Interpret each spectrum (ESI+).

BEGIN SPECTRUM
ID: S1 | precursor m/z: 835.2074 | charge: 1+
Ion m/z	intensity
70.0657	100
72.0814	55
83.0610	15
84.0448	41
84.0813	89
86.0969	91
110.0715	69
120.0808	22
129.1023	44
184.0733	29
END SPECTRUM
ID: By mass alone: 120.0808 C8H10N+, 110.0715 C5H8N3+, 86.0969 C5H12N+, 84.0813 C5H10N+, 84.0448 C4H6NO+, 83.0610 C4H7N2+, 72.0814 C4H10N+, 70.0657 C4H8N+. Commonly read as 120.0808 (phenylalanine immonium), 110.0715 (histidine immonium), 84.0813 (lysine or pipecolate immonium), though other structures fit. Formula: undetermined. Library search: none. Retention time: 6.1 min.

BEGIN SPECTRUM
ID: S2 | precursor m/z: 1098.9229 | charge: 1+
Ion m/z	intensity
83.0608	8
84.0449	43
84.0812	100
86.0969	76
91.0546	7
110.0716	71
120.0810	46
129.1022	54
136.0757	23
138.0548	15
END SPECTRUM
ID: By mass alone: 120.0810 C8H10N+, 110.0716 C5H8N3+, 91.0546 C7H7+, 86.0969 C5H12N+, 84.0812 C5H10N+, 84.0449 C4H6NO+, 83.0608 C4H7N2+. Commonly read as 120.0810 (phenylalanine immonium), 110.0716 (histidine immonium), 86.0969 (leucine or isoleucine immonium), though other structures fit. Formula: undetermined. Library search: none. Retention time: 6.1 min.

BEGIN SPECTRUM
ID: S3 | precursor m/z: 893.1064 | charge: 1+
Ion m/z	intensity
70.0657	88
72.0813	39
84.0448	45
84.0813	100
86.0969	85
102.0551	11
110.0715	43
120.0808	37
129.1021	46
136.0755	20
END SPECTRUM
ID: By mass alone: 120.0808 C8H10N+, 110.0715 C5H8N3+, 102.0551 C4H8NO2+, 86.0969 C5H12N+, 84.0813 C5H10N+, 84.0448 C4H6NO+, 72.0813 C4H10N+, 70.0657 C4H8N+. Commonly read as 120.0808 (phenylalanine immonium), 110.0715 (histidine immonium), 84.0813 (lysine or pipecolate immonium), though other structures fit. Formula: undetermined. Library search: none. Retention time: 6.1 min.

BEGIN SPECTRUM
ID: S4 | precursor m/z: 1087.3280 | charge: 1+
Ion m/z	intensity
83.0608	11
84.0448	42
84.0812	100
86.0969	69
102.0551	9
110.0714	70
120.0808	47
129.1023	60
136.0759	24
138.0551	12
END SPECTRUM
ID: By mass alone: 120.0808 C8H10N+, 110.0714 C5H8N3+, 102.0551 C4H8NO2+, 86.0969 C5H12N+, 84.0812 C5H10N+, 84.0448 C4H6NO+, 83.0608 C4H7N2+. Commonly read as 120.0808 (phenylalanine immonium), 110.0714 (histidine immonium), 86.0969 (leucine or isoleucine immonium), though other structures fit. Formula: undetermined. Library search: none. Retention time: 6.2 min.

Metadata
Organism or sample type: Mus musculus
MS platform: Q Exactive
Material: heart slices
Extract: dichloromethane-methanol (3:1)
Method: C8 column, positive mode, Q Exactive
Data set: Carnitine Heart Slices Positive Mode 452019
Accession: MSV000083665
